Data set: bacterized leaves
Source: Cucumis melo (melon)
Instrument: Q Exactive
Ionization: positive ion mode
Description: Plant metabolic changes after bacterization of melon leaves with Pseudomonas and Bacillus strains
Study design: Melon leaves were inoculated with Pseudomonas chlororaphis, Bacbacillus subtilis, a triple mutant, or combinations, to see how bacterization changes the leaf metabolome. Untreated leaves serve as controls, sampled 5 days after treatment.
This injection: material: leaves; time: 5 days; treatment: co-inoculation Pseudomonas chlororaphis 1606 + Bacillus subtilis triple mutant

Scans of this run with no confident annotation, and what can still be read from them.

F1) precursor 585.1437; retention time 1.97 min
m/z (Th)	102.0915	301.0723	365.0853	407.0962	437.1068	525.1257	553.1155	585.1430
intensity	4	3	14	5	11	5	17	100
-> Ion formula probably C23H30NaO16+.
Annotated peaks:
m/z 301.0723 C16H13O6+
m/z 525.1257 C23H25O14+ (H5NaO2 lost)
m/z 553.1155 C22H26NaO15+ (CH4O lost)
m/z 585.1430 precursor

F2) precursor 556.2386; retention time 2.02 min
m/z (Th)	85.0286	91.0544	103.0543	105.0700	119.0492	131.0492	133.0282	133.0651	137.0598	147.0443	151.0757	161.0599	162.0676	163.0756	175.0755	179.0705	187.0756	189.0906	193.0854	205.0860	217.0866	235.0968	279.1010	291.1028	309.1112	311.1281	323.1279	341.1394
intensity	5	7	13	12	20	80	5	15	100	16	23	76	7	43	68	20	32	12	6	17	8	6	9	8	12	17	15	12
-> Tentatively COc1cc(C(OC2OC(CO)C(O)C(O)C2O)C(CO)Oc2ccc(C=CCO)cc2OC)ccc1O or a related isomer (C26H34O12, [M+NH4]+).
Candidates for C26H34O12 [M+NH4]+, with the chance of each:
0.30 Citrusin A, COc1cc(C=CCO)ccc1OC(CO)C(O)c1ccc(OC2OC(CO)C(O)C(O)C2O)c(OC)c1
0.13 COc1ccc(C(OC2OC(CO)C(O)C(O)C2O)C(CO)Oc2ccc(C=CCO)cc2OC)cc1O
0.11 COc1cc(C(OC2OC(CO)C(O)C(O)C2O)C(CO)Oc2ccc(C=CCO)cc2OC)ccc1O
0.07 COc1cc(C(O)C(CO)Oc2ccc(C=CCOC3OC(CO)C(O)C(O)C3O)cc2OC)ccc1O
0.07 COc1cc(C(O)C(COC2OC(CO)C(O)C(O)C2O)Oc2ccc(C=CCO)cc2OC)ccc1O
0.32 other
Annotated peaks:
m/z 85.0286 C4H5O2+
m/z 91.0544 C7H7+
m/z 103.0543 C8H7+
m/z 105.0700 C8H9+
m/z 119.0492 C8H7O+
m/z 131.0492 C9H7O+
m/z 133.0282 C8H5O2+
m/z 133.0651 C9H9O+
m/z 137.0598 C8H9O2+
m/z 147.0443 C9H7O2+
m/z 151.0757 C9H11O2+
m/z 161.0599 C10H9O2+
m/z 163.0756 C10H11O2+
m/z 175.0755 C11H11O2+
m/z 179.0705 C10H11O3+
m/z 187.0756 C12H11O2+
m/z 189.0906 C12H13O2+
m/z 193.0854 C11H13O3+
m/z 205.0860 C12H13O3+
m/z 217.0866 C13H13O3+
m/z 235.0968 C13H15O4+
m/z 279.1010 C18H15O3+
m/z 291.1028 C19H15O3+

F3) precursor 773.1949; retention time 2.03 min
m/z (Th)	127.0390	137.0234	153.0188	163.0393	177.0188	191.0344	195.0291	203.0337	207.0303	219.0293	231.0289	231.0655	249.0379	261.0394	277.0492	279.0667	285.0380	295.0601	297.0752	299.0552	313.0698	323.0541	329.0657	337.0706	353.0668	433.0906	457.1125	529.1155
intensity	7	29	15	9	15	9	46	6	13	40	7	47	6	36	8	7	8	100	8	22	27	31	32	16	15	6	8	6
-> Likely formula C36H36O19 ([M+H]+, ion C36H37O19+).
Annotated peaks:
m/z 127.0390 C6H7O3+
m/z 137.0234 C7H5O3+
m/z 153.0188 C7H5O4+
m/z 163.0393 C9H7O3+
m/z 177.0188 C9H5O4+
m/z 191.0344 C10H7O4+
m/z 195.0291 C9H7O5+
m/z 203.0337 C11H7O4+
m/z 219.0293 C11H7O5+
m/z 231.0289 C12H7O5+
m/z 231.0655 C13H11O4+
m/z 261.0394 C13H9O6+
m/z 277.0492 C17H9O4+
m/z 279.0667 C17H11O4+
m/z 285.0380 C15H9O6+
m/z 295.0601 C17H11O5+
m/z 297.0752 C17H13O5+
m/z 299.0552 C16H11O6+
m/z 313.0698 C17H13O6+
m/z 323.0541 C18H11O6+
m/z 329.0657 C17H13O7+
m/z 337.0706 C19H13O6+
m/z 353.0668 C19H13O7+
m/z 433.0906 C24H17O8+
m/z 457.1125 C23H21O10+
m/z 529.1155 C29H21O10+

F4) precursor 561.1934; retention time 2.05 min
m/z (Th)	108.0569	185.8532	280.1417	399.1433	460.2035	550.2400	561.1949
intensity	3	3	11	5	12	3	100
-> Ion formula probably C26H34NaO12+. This scan alone may not settle the call.

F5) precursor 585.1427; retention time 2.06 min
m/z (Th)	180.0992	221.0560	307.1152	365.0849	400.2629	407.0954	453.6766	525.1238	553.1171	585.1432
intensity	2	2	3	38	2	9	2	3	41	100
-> Ion formula probably C23H30NaO16+.
Annotated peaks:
m/z 307.1152 C14H20NaO6+
m/z 365.0849 C15H18NaO9+
m/z 553.1171 C22H26NaO15+ (CH4O lost)
m/z 585.1432 precursor

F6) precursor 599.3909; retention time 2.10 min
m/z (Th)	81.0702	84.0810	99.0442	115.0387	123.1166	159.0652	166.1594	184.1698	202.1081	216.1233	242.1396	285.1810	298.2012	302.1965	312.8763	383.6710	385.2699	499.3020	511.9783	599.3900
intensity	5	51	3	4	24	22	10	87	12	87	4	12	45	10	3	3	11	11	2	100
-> Ion formula probably C31H55N2O9+.
Annotated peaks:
m/z 81.0702 C6H9+
m/z 84.0810 C5H10N+
m/z 115.0387 C5H7O3+
m/z 123.1166 C9H15+
m/z 159.0652 C7H11O4+
m/z 166.1594 C11H20N+
m/z 184.1698 C11H22NO+
m/z 202.1081 C9H16NO4+
m/z 216.1233 C10H18NO4+
m/z 242.1396 C12H20NO4+
m/z 285.1810 C14H25N2O4+
m/z 298.2012 C16H28NO4+
m/z 302.1965 C15H28NO5+
m/z 385.2699 C20H37N2O5+
m/z 499.3020 C25H43N2O8+
m/z 599.3900 precursor

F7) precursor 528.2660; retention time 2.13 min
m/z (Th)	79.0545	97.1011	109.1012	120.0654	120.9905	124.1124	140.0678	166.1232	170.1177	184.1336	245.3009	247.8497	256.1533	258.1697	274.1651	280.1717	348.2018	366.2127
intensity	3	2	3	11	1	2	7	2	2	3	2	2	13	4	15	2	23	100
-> Likely formula C22H41NO13 ([M+H]+, ion C22H42NO13+).
Annotated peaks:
m/z 120.0654 C4H10NO3+
m/z 256.1533 C13H22NO4+
m/z 274.1651 C13H24NO5+
m/z 348.2018 C16H30NO7+
m/z 366.2127 C16H32NO8+

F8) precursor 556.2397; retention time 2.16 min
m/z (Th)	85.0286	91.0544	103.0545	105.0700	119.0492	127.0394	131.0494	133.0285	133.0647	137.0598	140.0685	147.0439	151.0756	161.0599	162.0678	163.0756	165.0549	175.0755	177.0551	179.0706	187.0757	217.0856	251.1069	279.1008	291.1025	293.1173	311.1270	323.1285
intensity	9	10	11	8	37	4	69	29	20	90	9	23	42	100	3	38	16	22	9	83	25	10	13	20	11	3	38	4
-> Tentatively COc1cc(C(OC2OC(CO)C(O)C(O)C2O)C(CO)Oc2ccc(C=CCO)cc2OC)ccc1O or a related isomer (C26H34O12, [M+NH4]+).
Candidates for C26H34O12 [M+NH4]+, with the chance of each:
0.30 Citrusin A, COc1cc(C=CCO)ccc1OC(CO)C(O)c1ccc(OC2OC(CO)C(O)C(O)C2O)c(OC)c1
0.13 COc1ccc(C(OC2OC(CO)C(O)C(O)C2O)C(CO)Oc2ccc(C=CCO)cc2OC)cc1O
0.11 COc1cc(C(OC2OC(CO)C(O)C(O)C2O)C(CO)Oc2ccc(C=CCO)cc2OC)ccc1O
0.07 COc1cc(C(O)C(CO)Oc2ccc(C=CCOC3OC(CO)C(O)C(O)C3O)cc2OC)ccc1O
0.07 COc1cc(C(O)C(COC2OC(CO)C(O)C(O)C2O)Oc2ccc(C=CCO)cc2OC)ccc1O
0.32 other
Annotated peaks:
m/z 85.0286 C4H5O2+
m/z 91.0544 C7H7+
m/z 103.0545 C8H7+
m/z 105.0700 C8H9+
m/z 119.0492 C8H7O+
m/z 131.0494 C9H7O+
m/z 133.0285 C8H5O2+
m/z 133.0647 C9H9O+
m/z 137.0598 C8H9O2+
m/z 147.0439 C9H7O2+
m/z 151.0756 C9H11O2+
m/z 161.0599 C10H9O2+
m/z 163.0756 C10H11O2+
m/z 165.0549 C9H9O3+
m/z 175.0755 C11H11O2+
m/z 177.0551 C10H9O3+
m/z 179.0706 C10H11O3+
m/z 187.0757 C12H11O2+
m/z 217.0856 C13H13O3+
m/z 251.1069 C17H15O2+
m/z 279.1008 C18H15O3+
m/z 291.1025 C19H15O3+

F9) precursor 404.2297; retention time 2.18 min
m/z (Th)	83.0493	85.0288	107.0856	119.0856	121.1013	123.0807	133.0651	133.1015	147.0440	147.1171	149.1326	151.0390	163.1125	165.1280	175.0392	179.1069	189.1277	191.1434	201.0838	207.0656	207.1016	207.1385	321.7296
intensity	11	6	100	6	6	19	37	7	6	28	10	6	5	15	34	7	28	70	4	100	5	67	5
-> Likely formula C19H30O8 ([M+NH4]+, ion C19H34NO8+).
Annotated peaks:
m/z 83.0493 C5H7O+
m/z 85.0288 C4H5O2+
m/z 107.0856 C8H11+
m/z 119.0856 C9H11+
m/z 121.1013 C9H13+
m/z 123.0807 C8H11O+
m/z 133.0651 C9H9O+
m/z 133.1015 C10H13+
m/z 147.0440 C9H7O2+
m/z 147.1171 C11H15+
m/z 149.1326 C11H17+
m/z 151.0390 C8H7O3+
m/z 163.1125 C11H15O+
m/z 165.1280 C11H17O+
m/z 175.0392 C10H7O3+
m/z 179.1069 C11H15O2+
m/z 189.1277 C13H17O+
m/z 191.1434 C13H19O+
m/z 207.0656 C11H11O4+
m/z 207.1016 C12H15O3+
m/z 207.1385 C13H19O2+

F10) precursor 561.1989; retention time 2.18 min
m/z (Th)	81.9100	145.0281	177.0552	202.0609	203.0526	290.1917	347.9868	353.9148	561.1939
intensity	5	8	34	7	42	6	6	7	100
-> Ion formula probably C26H34NaO12+. This scan alone may not settle the call.
Annotated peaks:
m/z 145.0281 C9H5O2+
m/z 177.0552 C10H9O3+
m/z 202.0609 C10H11NaO3+•
m/z 203.0526 C6H12NaO6+
m/z 561.1939 precursor

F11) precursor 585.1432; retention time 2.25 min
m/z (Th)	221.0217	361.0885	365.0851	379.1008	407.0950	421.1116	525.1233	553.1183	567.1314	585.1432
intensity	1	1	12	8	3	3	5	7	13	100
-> Likely formula C23H30O16 ([M+Na]+, ion C23H30NaO16+).
Annotated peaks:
m/z 361.0885 C16H18NaO8+
m/z 407.0950 C17H20NaO10+
m/z 553.1183 C22H26NaO15+ (CH4O lost)
m/z 567.1314 C23H28NaO15+ (H2O lost)
m/z 585.1432 precursor

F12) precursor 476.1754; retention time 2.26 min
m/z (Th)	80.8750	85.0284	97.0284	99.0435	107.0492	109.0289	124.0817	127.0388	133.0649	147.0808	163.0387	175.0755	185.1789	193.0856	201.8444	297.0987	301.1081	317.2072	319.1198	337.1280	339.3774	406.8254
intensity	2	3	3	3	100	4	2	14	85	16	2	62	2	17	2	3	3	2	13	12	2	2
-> Ion formula probably C20H30NO12+.
Annotated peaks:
m/z 107.0492 C7H7O+
m/z 127.0388 C6H7O3+
m/z 133.0649 C9H9O+
m/z 147.0808 C10H11O+
m/z 175.0755 C11H11O2+
m/z 193.0856 C11H13O3+
m/z 319.1198 C17H19O6+
m/z 337.1280 C17H21O7+

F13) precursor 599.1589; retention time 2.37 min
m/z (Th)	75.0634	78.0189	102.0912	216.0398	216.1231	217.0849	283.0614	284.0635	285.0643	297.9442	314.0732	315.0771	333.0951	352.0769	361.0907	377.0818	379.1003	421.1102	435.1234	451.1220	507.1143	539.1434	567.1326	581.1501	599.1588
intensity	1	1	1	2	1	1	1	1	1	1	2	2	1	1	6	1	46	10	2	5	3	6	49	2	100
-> Likely formula C24H32O16 ([M+Na]+, ion C24H32NaO16+).
Annotated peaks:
m/z 379.1003 C16H20NaO9+
m/z 421.1102 C18H22NaO10+
m/z 567.1326 C23H28NaO15+ (CH4O lost)
m/z 599.1588 precursor

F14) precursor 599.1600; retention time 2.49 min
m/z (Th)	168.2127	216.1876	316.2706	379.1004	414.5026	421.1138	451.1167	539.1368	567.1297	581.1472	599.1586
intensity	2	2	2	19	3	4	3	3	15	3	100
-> Likely formula C24H32O16 ([M+Na]+, ion C24H32NaO16+).
Annotated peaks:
m/z 216.1876 C16H24+•
m/z 379.1004 C16H20NaO9+
m/z 421.1138 C20H21O10+
m/z 539.1368 C22H28NaO14+ (C2H4O2 lost)
m/z 567.1297 C23H28NaO15+ (CH4O lost)
m/z 581.1472 C24H30NaO15+ (H2O lost)
m/z 599.1586 precursor

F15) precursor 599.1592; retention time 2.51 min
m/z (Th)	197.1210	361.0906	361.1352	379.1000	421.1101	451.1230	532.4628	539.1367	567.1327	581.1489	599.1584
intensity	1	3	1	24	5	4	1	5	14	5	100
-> Likely formula C24H32O16 ([M+Na]+, ion C24H32NaO16+).
Annotated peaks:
m/z 379.1000 C16H20NaO9+
m/z 421.1101 C18H22NaO10+
m/z 539.1367 C22H28NaO14+ (C2H4O2 lost)
m/z 567.1327 C23H28NaO15+ (CH4O lost)
m/z 581.1489 C24H30NaO15+ (H2O lost)
m/z 599.1584 precursor
